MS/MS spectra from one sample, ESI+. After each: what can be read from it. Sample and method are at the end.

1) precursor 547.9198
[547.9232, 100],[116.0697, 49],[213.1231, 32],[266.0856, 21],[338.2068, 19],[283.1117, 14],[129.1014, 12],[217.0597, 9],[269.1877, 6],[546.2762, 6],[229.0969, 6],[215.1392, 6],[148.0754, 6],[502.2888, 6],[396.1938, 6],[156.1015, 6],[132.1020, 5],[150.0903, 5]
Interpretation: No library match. No formula scored well. Fragments with one fitting formula: 116.0697 C5H10NO2+. Eluted at 5.8 min.

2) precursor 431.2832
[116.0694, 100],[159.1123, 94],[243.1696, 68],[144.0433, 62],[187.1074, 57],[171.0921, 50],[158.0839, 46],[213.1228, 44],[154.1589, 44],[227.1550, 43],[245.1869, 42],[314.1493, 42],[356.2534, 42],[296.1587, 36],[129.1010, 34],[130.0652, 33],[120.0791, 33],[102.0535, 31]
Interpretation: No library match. No formula scored well. Precursor loses C2H5NO2 to 356.2534. Fragments with one fitting formula: 154.1589 C10H20N+, 116.0694 C5H10NO2+, 102.0535 C4H8NO2+. Eluted at 5.7 min.

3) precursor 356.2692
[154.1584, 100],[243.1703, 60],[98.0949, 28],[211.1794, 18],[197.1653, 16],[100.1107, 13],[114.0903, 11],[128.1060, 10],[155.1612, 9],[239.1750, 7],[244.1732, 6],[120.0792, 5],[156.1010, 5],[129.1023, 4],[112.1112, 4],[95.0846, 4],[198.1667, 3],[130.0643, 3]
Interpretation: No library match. No formula scored well. Fragments with one fitting formula: 154.1584 C10H20N+, 100.1107 C6H14N+, 98.0949 C6H12N+. Eluted at 5.8 min.

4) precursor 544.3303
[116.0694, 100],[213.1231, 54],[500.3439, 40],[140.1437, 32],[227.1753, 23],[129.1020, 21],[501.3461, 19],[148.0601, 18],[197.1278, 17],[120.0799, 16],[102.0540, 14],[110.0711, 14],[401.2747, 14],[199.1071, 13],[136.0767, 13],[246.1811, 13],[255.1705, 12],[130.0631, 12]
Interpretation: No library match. No formula scored well. Precursor loses CO2 to 500.3439. Fragments with one fitting formula: 140.1437 C9H18N+, 116.0694 C5H10NO2+, 102.0540 C4H8NO2+. Eluted at 5.4 min.

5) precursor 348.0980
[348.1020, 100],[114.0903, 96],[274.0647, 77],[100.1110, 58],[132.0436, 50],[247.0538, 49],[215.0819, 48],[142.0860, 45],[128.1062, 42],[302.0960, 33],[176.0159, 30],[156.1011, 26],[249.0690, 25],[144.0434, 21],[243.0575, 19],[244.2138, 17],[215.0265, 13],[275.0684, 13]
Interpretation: Probably not a sample metabolite as such: calcium adduct ion, CaC9H26NO8S+. Eluted at 5.6 min.

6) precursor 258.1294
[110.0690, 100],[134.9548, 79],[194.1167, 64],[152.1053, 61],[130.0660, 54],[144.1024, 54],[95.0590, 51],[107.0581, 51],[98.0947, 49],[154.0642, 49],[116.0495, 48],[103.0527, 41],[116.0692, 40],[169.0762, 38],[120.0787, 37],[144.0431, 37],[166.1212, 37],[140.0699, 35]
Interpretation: Best ion formula, uncertain: C12H20NO5+. A better scan would help confirm this. Eluted at 5.6 min.
Assigned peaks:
- 98.0947 C6H12N+
- 103.0527 C8H7+
- 116.0495 C8H6N+
- 116.0692 C5H10NO2+
- 120.0787 C8H10N+
- 130.0660 C9H8N+
- 140.0699 C7H10NO2+
- 144.0431 C9H6NO+
- 144.1024 C7H14NO2+
- 152.1053 C9H14NO+
- 154.0642 C11H8N+
- 166.1212 C10H16NO+
- 194.1167 C11H16NO2+

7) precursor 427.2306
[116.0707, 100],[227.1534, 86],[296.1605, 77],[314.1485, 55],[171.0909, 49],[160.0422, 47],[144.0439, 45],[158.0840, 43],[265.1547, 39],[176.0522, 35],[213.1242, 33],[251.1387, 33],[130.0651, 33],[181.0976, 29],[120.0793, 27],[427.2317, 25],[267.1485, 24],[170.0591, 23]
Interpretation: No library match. Formula candidates: C23H31N4O4+ (95% of fragment height). Fragments with one fitting formula: 116.0707 C5H10NO2+. Eluted at 5.6 min.

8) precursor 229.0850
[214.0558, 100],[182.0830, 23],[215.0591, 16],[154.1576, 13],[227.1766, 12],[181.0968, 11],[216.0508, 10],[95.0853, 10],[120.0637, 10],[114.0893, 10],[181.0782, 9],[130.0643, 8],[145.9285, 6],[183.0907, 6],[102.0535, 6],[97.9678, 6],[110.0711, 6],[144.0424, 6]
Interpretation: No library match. No formula scored well. Fragments with one fitting formula: 120.0637 C4H10NO3+. Eluted at 5.7 min.

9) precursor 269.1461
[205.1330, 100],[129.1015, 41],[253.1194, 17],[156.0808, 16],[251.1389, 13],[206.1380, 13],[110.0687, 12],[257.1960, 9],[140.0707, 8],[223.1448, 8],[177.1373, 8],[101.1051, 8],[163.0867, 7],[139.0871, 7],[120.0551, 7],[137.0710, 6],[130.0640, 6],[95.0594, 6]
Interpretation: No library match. Formula candidates: C13H21N2O4+ (87% of fragment height). The first would be C13H20N2O4 as [M+H]+. If C13H21N2O4+: main product ions: 253.1194 C12H17N2O4+, 251.1389 C13H19N2O3+, 223.1448 C12H19N2O2+, 205.1330 C12H17N2O+, 177.1373 C11H17N2+, 163.0867 C9H11N2O+, 156.0808 C11H10N+, 140.0707 C7H10NO2+, 139.0871 C7H11N2O+, 137.0710 C7H9N2O+, 130.0640 C9H8N+, 101.1051 C5H13N2+, 95.0594 C5H7N2+. Eluted at 5.6 min.

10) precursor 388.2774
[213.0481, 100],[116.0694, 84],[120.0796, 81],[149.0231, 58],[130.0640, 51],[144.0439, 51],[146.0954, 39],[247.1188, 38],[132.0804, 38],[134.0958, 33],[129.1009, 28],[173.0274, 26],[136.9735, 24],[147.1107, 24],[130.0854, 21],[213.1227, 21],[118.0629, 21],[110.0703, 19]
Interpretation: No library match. No formula scored well. Fragments with one fitting formula: 116.0694 C5H10NO2+. Eluted at 5.6 min.

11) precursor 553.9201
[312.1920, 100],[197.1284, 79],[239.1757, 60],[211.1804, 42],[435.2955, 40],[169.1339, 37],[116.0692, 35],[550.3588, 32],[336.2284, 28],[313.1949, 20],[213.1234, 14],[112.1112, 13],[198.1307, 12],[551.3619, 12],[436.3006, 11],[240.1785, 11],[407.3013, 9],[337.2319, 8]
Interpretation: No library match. No formula scored well. Fragments with one fitting formula: 116.0692 C5H10NO2+, 112.1112 C7H14N+. Eluted at 5.9 min.

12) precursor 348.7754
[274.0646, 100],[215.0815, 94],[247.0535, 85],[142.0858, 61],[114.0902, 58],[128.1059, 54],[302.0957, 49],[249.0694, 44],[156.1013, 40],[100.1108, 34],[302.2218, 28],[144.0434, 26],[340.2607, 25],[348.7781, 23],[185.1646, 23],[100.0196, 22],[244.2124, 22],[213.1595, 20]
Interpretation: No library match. No formula scored well. Fragments with one fitting formula: 100.1108 C6H14N+. Eluted at 5.5 min.

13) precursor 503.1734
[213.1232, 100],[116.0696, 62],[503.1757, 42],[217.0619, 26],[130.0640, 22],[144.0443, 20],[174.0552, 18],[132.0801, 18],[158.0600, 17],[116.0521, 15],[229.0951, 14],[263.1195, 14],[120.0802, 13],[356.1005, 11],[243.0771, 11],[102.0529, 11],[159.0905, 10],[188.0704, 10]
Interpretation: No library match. No formula scored well. Fragments with one fitting formula: 116.0696 C5H10NO2+, 102.0529 C4H8NO2+. Eluted at 5.7 min.

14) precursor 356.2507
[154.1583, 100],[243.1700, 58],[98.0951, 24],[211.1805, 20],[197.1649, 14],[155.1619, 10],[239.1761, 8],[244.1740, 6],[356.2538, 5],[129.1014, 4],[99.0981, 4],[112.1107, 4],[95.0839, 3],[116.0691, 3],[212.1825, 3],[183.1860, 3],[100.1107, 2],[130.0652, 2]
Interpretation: C18H34N3O4+; most likely C18H33N3O4 as [M+H]+. No structure assigned. Class: Carboxylic acids and derivatives. A better scan would help confirm this. Eluted at 5.7 min.
Assigned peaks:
- 98.0951 C6H12N+
- 154.1583 C10H20N+
- 197.1649 C11H21N2O+
- 211.1805 C12H23N2O+
- 239.1761 C13H23N2O2+
- 356.2538 C18H34N3O4+ (precursor)

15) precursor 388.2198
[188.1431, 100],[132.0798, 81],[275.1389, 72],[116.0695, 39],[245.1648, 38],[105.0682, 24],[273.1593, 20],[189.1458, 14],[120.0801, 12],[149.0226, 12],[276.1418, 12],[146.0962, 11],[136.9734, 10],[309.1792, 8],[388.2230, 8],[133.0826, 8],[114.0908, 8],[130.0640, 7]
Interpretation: C21H30N3O4+; most likely C21H29N3O4 as [M+H]+. No structure assigned. Eluted at 5.7 min.
Assigned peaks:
- 105.0682 C8H9+
- 114.0908 C6H12NO+
- 116.0695 C5H10NO2+
- 120.0801 C8H10N+
- 130.0640 C9H8N+
- 132.0798 C9H10N+
- 146.0962 C10H12N+
- 149.0226 C8H5O3+
- 188.1431 C13H18N+
- 245.1648 C15H21N2O+
- 273.1593 C16H21N2O2+
- 309.1792 C16H25N2O4+
- 388.2230 C21H30N3O4+ (precursor)

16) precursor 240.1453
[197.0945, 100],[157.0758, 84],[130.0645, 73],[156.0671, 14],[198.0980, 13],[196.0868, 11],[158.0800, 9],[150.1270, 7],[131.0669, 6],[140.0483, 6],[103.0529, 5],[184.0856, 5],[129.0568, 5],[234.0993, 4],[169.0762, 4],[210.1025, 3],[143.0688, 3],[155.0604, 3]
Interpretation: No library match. Formula candidates: C15H18N3+ (81% of fragment height). Eluted at 5.5 min.

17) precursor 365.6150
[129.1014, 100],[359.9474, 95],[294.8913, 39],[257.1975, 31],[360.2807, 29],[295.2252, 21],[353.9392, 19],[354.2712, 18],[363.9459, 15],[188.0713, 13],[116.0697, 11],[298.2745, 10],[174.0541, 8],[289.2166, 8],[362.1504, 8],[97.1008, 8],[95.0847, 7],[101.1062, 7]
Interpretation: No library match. No formula scored well. Fragments with one fitting formula: 116.0697 C5H10NO2+, 101.1062 C5H13N2+, 97.1008 C7H13+. Eluted at 5.8 min.

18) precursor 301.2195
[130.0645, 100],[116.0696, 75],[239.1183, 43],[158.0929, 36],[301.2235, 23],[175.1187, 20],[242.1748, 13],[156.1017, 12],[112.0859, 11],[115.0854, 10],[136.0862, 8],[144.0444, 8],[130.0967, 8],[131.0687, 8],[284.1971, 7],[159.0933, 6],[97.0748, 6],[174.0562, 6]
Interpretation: Best ion formula, uncertain: C14H29N4O3+. A better scan would help confirm this. Eluted at 5.7 min.
Assigned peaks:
- 97.0748 C5H9N2+
- 112.0859 C5H10N3+
- 115.0854 C5H11N2O+
- 116.0696 C5H10NO2+
- 130.0645 C9H8N+
- 130.0967 C5H12N3O+
- 136.0862 C7H10N3+
- 144.0444 C9H6NO+
- 156.1017 C8H14NO2+
- 175.1187 C6H15N4O2+
- 242.1748 C13H24NO3+
- 284.1971 C14H26N3O3+
- 301.2235 C14H29N4O3+ (precursor)

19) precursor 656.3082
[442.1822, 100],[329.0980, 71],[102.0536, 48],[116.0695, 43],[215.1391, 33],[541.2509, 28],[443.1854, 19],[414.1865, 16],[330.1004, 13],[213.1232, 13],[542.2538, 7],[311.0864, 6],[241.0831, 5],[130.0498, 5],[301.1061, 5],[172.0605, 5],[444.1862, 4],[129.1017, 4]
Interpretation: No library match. No formula scored well. Fragments with one fitting formula: 116.0695 C5H10NO2+, 102.0536 C4H8NO2+. Eluted at 5.6 min.

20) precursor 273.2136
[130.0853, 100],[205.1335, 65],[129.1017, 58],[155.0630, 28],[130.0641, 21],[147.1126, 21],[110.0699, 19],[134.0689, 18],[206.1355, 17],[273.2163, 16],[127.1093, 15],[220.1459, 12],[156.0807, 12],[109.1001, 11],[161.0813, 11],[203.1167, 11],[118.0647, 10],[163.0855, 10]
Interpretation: Tentatively Lys-C8:0, CCCCCCCC(=O)NC(CCCCN)C(=O)O or a related isomer (C14H28N2O3, [M+H]+). Eluted at 5.5 min.
Chance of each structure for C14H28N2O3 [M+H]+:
- Lys-C8:0, CCCCCCCC(=O)NC(CCCCN)C(=O)O: 0.20
- N(6)-(Octanoyl)lysine, CCCCCCCC(=O)NCCCCC(N)C(=O)O: 0.06
- not listed: 0.74
Assigned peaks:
- 109.1001 C8H13+
- 118.0647 C8H8N+
- 127.1093 C8H15O+
- 130.0641 C9H8N+
- 130.0853 C6H12NO2+
- 147.1126 C6H15N2O2+
- 273.2163 C14H29N2O3+ (precursor)

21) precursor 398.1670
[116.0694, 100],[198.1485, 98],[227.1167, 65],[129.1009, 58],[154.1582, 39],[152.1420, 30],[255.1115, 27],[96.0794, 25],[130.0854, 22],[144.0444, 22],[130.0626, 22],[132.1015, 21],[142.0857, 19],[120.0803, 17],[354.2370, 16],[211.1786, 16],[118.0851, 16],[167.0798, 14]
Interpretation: Best ion formula, uncertain: C21H24N3O5+. A better scan would help confirm this. Eluted at 5.8 min.
Chance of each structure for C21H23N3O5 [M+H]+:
- O=C(Cc1c[nH]c2ccccc12)C(=O)N1CCCC1C(=O)N1CCCC1C(=O)O (in silico): 0.13
- not listed: 0.87
Assigned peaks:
- 96.0794 C6H10N+
- 116.0694 C5H10NO2+
- 118.0851 C5H12NO2+
- 120.0803 C8H10N+
- 130.0626 C9H8N+
- 130.0854 C6H12NO2+
- 132.1015 C6H14NO2+
- 142.0857 C7H12NO2+
- 144.0444 C9H6NO+
- 152.1420 C10H18N+
- 167.0798 C8H11N2O2+
- 227.1167 C14H15N2O+
- 255.1115 C15H15N2O2+

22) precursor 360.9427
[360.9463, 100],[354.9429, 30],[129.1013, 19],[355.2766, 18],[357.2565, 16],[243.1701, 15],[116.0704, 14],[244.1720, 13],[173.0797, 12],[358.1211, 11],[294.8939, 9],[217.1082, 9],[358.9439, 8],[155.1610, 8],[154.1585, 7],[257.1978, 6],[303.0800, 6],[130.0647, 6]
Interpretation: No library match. No formula scored well. Fragments with one fitting formula: 154.1585 C10H20N+, 116.0704 C5H10NO2+. Eluted at 5.6 min.

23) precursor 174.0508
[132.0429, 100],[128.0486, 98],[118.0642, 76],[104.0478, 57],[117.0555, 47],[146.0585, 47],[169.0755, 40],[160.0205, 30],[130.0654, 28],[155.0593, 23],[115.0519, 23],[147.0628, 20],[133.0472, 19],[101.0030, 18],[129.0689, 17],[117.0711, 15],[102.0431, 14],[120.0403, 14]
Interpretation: Best ion formula, uncertain: C8H9NNaO2+. Another ion of the same compound would help confirm this. Eluted at 5.7 min.
Assigned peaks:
- 120.0403 C5H7NNaO+
- 146.0585 C7H9NNaO+

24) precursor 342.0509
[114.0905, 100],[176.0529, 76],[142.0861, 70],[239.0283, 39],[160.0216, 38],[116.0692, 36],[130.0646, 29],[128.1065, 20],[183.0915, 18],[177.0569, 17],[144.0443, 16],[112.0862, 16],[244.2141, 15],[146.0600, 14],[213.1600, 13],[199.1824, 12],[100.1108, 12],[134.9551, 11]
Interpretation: Best ion formula, uncertain: C16H12N3O4S+. A better scan would help confirm this. Eluted at 5.5 min.

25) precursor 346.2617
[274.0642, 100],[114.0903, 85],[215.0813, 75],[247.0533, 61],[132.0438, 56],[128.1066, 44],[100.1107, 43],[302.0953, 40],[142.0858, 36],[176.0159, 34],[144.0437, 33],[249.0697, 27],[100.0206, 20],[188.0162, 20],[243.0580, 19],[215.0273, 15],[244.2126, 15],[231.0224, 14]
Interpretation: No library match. No formula scored well. Fragments with one fitting formula: 100.1107 C6H14N+. Eluted at 5.5 min.

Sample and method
Source: Photorhabdus or Xenorhabdus
Instrument: impact
Preparation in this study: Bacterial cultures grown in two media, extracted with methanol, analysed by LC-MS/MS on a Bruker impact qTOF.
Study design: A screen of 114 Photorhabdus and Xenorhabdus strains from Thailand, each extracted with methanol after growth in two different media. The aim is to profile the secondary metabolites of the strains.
This injection: extract: methanol; method: Bruker impact qTOF LC-MS/MS; material: bacterial culture extract
Project: PhotoXeno Thai screen
Tags: Thailand, Bacteria, Xenorhabdus, Photorhabdus
